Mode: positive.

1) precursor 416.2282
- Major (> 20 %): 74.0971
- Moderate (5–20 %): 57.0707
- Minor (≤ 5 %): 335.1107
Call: Fragments with one fitting formula: 74.0971 C4H12N+. Tentative formulas, best first: C20H34NO8+, score 0.40. It comes off at 191 s.

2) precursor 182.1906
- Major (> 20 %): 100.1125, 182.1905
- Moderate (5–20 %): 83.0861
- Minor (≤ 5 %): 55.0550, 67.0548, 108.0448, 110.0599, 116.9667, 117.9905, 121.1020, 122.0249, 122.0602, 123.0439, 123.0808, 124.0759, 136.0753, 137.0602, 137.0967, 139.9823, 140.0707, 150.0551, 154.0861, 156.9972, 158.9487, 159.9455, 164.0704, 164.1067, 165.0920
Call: The ion is C12H24N+. Class: Organonitrogen compounds. A better scan would help confirm this. It comes off at 191 s.
Assigned peaks: 55.0550 C4H7+ | 67.0548 C5H7+ | 83.0861 C6H11+ | 100.1125 C6H14N+ | 182.1905 precursor

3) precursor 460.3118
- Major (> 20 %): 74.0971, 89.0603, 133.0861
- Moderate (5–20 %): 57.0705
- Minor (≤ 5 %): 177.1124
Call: Ion formula probably C20H46NO10+. It comes off at 187 s.
Assigned peaks: 57.0705 C4H9+ | 89.0603 C4H9O2+ | 133.0861 C6H13O3+ | 177.1124 C8H17O4+

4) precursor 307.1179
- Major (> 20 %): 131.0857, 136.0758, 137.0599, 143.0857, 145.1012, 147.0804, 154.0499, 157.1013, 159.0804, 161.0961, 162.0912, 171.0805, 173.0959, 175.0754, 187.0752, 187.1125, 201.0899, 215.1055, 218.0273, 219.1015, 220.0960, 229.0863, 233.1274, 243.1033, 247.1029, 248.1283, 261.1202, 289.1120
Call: Losses from the precursor: CH2O2 + H2O to 243.1033, C5H8O4 to 175.0754, C6H8O6 to 131.0857. Fragments with one fitting formula: 143.0857 C11H11+, 136.0758 C8H10NO+, 131.0857 C10H11+. Often a marker: 136.0758 (tyrosine immonium); isomers are possible. It comes off at 191 s.

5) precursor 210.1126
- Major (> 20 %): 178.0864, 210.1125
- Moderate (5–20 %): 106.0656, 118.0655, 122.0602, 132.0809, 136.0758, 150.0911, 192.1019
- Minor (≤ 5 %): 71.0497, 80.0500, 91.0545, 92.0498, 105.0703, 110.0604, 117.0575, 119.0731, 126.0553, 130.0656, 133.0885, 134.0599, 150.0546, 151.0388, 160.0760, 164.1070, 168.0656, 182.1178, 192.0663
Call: Likely formula C11H15NO3 ([M+H]+, ion C11H16NO3+). It comes off at 186 s.
Assigned peaks: 71.0497 C4H7O+ | 80.0500 C5H6N+ | 91.0545 C7H7+ | 92.0498 C6H6N+ | 105.0703 C8H9+ | 106.0656 C7H8N+ | 110.0604 C6H8NO+ | 117.0575 C8H7N+• | 118.0655 C8H8N+ | 119.0731 C8H9N+• | 122.0602 C7H8NO+ | 126.0553 C6H8NO2+ | 130.0656 C9H8N+ | 132.0809 C9H10N+ | 134.0599 C8H8NO+ | 136.0758 C8H10NO+ | 150.0546 C8H8NO2+ | 150.0911 C9H12NO+ | 151.0388 C8H7O3+ | 160.0760 C10H10NO+ | 164.1070 C10H14NO+ | 168.0656 C8H10NO3+ | 178.0864 C10H12NO2+ | 182.1178 C10H16NO2+ | 192.1019 C11H14NO2+ | 210.1125 precursor
Possible structures for C11H15NO3 [M+H]+ (probability): 30% methyl 5-(1-oxidopyridin-1-ium-3-yl)pentanoate, COC(=O)CCCCc1ccc[n+]([O-])c1 | 70% something else

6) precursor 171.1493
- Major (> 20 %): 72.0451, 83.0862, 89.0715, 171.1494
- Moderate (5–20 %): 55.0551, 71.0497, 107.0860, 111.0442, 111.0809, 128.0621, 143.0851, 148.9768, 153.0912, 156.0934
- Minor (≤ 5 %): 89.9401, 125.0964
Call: [M+H]+ of C9H18N2O; best candidate, uncertain: 3-Cyclohexyl-1,1-dimethylurea, CN(C)C(=O)NC1CCCCC1. It comes off at 185 s.
Assigned peaks: 55.0551 C4H7+ | 71.0497 C4H7O+ | 72.0451 C3H6NO+ | 83.0862 C6H11+ | 89.0715 C3H9N2O+ | 107.0860 C8H11+ | 111.0809 C7H11O+ | 125.0964 C8H13O+ | 171.1494 precursor
Possible structures for C9H18N2O [M+H]+ (probability): 53% 3-Cyclohexyl-1,1-dimethylurea, CN(C)C(=O)NC1CCCCC1 | 47% something else

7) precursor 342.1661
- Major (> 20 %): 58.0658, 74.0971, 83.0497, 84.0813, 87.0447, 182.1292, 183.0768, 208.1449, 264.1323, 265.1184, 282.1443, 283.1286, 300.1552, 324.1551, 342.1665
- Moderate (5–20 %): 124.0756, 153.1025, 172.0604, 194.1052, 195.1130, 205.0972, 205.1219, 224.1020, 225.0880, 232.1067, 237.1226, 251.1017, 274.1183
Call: Ion formula probably C15H24N3O6+. It comes off at 196 s.
Assigned peaks: 58.0658 C3H8N+ | 74.0971 C4H12N+ | 83.0497 C5H7O+ | 84.0813 C5H10N+ | 87.0447 C4H7O2+ | 124.0756 C7H10NO+ | 153.1025 C8H13N2O+ | 172.0604 C7H10NO4+ | 182.1292 C9H16N3O+ | 183.0768 C8H11N2O3+ | 194.1052 C10H14N2O2+• | 195.1130 C10H15N2O2+ | 205.0972 C11H13N2O2+ | 205.1219 C11H15N3O+• | 208.1449 C11H18N3O+ | 225.0880 C10H13N2O4+ | 265.1184 C13H17N2O4+ | 342.1665 precursor

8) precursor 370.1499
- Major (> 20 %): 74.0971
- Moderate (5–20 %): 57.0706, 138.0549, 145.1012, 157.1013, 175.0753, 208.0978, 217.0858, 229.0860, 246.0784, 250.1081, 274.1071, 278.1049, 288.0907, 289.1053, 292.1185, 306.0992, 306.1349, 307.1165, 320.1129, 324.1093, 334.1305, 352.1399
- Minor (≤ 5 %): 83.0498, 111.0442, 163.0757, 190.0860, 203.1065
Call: Ion formula probably C17H24NO8+. It comes off at 191 s.
Assigned peaks: 57.0706 C4H9+ | 74.0971 C4H12N+ | 83.0498 C5H7O+ | 111.0442 C6H7O2+ | 138.0549 C7H8NO2+ | 145.1012 C11H13+ | 157.1013 C12H13+ | 163.0757 C10H11O2+ | 175.0753 C11H11O2+ | 190.0860 C11H12NO2+ | 203.1065 C13H15O2+ | 208.0978 C11H14NO3+ | 217.0858 C13H13O3+ | 229.0860 C14H13O3+ | 250.1081 C13H16NO4+ | 292.1185 C15H18NO5+ | 306.0992 C15H16NO6+ | 306.1349 C16H20NO5+ | 324.1093 C15H18NO7+ | 334.1305 C17H20NO6+ | 352.1399 C17H22NO7+

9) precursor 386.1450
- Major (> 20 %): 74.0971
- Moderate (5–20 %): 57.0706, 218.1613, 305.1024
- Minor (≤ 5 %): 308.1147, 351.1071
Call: Ion formula probably C17H24NO9+. This ion alone may not settle the call. It comes off at 191 s.
Assigned peaks: 57.0706 C4H9+ | 305.1024 C16H17O6+ | 308.1147 C15H18NO6+

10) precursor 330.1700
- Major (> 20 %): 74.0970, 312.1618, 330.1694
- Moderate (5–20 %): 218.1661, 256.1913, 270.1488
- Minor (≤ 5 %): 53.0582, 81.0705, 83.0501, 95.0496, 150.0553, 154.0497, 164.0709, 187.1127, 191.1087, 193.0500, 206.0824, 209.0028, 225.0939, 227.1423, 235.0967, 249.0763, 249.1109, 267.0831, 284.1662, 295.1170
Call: Likely formula C19H23NO4 ([M+H]+, ion C19H24NO4+). It comes off at 186 s.

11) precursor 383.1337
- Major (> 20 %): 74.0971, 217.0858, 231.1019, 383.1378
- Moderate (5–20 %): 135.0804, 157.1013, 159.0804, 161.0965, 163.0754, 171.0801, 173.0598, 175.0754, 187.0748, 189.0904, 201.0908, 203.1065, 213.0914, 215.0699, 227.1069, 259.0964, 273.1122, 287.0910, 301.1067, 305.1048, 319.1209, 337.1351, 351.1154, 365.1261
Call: Likely formula C18H22O9 ([M+H]+, ion C18H23O9+). It comes off at 182 s.
Assigned peaks: 135.0804 C9H11O+ | 157.1013 C12H13+ | 159.0804 C11H11O+ | 161.0965 C11H13O+ | 163.0754 C10H11O2+ | 171.0801 C12H11O+ | 173.0598 C11H9O2+ | 175.0754 C11H11O2+ | 201.0908 C13H13O2+ | 203.1065 C13H15O2+ | 213.0914 C14H13O2+ | 217.0858 C13H13O3+ | 227.1069 C15H15O2+ | 231.1019 C14H15O3+ | 273.1122 C16H17O4+ | 383.1378 precursor

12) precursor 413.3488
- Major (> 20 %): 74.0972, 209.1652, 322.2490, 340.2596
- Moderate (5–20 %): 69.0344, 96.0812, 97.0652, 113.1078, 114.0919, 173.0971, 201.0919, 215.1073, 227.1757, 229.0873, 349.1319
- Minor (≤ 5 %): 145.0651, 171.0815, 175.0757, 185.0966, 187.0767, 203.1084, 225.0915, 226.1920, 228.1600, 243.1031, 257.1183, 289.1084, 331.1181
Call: Fragments with one fitting formula: 114.0919 C6H12NO+, 113.1078 C6H13N2+, 97.0652 C6H9O+, 96.0812 C6H10N+. It comes off at 184 s.

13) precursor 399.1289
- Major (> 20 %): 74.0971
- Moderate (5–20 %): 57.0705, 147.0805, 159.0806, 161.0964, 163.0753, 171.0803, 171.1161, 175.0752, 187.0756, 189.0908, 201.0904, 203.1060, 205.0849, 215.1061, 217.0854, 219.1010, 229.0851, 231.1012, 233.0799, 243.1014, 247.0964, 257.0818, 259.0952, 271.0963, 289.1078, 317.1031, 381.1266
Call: Ion formula probably C18H23O10+. A better scan would help confirm this. It comes off at 186 s.

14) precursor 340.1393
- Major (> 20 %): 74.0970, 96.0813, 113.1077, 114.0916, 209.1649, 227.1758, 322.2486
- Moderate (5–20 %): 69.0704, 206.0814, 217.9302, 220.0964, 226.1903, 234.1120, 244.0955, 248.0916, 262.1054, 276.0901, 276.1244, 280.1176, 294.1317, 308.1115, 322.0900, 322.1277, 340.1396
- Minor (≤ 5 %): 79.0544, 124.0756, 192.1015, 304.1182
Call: Ion formula probably C16H22NO7+. A better scan would help confirm this. It comes off at 181 s.

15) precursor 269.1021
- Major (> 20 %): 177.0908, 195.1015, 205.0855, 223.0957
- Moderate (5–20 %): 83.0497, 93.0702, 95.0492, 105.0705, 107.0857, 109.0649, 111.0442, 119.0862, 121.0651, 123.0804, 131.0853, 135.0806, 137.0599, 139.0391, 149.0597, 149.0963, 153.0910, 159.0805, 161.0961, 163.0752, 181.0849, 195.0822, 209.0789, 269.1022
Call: Likely formula C13H16O6 ([M+H]+, ion C13H17O6+). It comes off at 178 s.
Assigned peaks: 83.0497 C5H7O+ | 93.0702 C7H9+ | 95.0492 C6H7O+ | 105.0705 C8H9+ | 107.0857 C8H11+ | 109.0649 C7H9O+ | 111.0442 C6H7O2+ | 119.0862 C9H11+ | 121.0651 C8H9O+ | 123.0804 C8H11O+ | 131.0853 C10H11+ | 135.0806 C9H11O+ | 137.0599 C8H9O2+ | 139.0391 C7H7O3+ | 149.0597 C9H9O2+ | 149.0963 C10H13O+ | 153.0910 C9H13O2+ | 159.0805 C11H11O+ | 161.0961 C11H13O+ | 163.0752 C10H11O2+ | 177.0908 C11H13O2+ | 195.1015 C11H15O3+ | 269.1022 precursor

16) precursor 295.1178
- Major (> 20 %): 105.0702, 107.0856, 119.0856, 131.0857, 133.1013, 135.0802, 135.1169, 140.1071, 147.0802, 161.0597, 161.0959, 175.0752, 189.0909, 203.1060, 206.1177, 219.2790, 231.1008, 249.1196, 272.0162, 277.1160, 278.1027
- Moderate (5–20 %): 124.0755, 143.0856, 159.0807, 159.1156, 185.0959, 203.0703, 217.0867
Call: Losses from the precursor: C6H8O6 to 119.0856. Fragments with one fitting formula: 159.0807 C11H11O+, 143.0856 C11H11+, 140.1071 C8H14NO+, 135.1169 C10H15+, 133.1013 C10H13+, 131.0857 C10H11+, 119.0856 C9H11+, 107.0856 C8H11+, 105.0702 C8H9+. It comes off at 178 s.

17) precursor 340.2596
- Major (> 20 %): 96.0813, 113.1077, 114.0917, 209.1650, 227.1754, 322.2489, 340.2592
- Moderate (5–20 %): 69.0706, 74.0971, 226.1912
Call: The ion is C18H34N3O3+. It comes off at 183 s.
Assigned peaks: 69.0706 C5H9+ | 74.0971 C4H12N+ | 96.0813 C6H10N+ | 113.1077 C6H13N2+ | 114.0917 C6H12NO+ | 209.1650 C12H21N2O+ | 227.1754 C12H23N2O2+ | 340.2592 precursor

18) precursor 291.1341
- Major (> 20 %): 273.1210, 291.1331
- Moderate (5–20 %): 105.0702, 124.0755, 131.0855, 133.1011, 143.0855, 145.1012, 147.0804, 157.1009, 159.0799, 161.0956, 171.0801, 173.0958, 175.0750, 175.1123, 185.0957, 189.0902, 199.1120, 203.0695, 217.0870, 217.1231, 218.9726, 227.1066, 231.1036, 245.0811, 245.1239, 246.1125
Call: Losses from the precursor: CH3NO to 246.1125. Fragments with one fitting formula: 105.0702 C8H9+. It comes off at 175 s.

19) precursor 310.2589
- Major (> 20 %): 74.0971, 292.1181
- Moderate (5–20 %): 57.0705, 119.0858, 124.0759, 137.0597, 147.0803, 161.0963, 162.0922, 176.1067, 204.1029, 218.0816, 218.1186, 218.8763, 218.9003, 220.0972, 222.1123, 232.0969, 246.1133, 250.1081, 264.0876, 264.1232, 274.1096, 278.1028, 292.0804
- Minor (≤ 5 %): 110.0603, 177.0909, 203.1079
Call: Fragments with one fitting formula: 74.0971 C4H12N+, 57.0705 C4H9+. It comes off at 183 s.

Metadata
Source given for the study: environmental samples
Acquired on: Q Exactive HF
Preparation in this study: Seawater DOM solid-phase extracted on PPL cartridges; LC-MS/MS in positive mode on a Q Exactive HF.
Material: seawater dissolved organic matter
Method: LC-MS/MS positive mode, Q Exactive HF
Setting: ocean cast 43
Extract: PPL solid-phase extraction
Dataset: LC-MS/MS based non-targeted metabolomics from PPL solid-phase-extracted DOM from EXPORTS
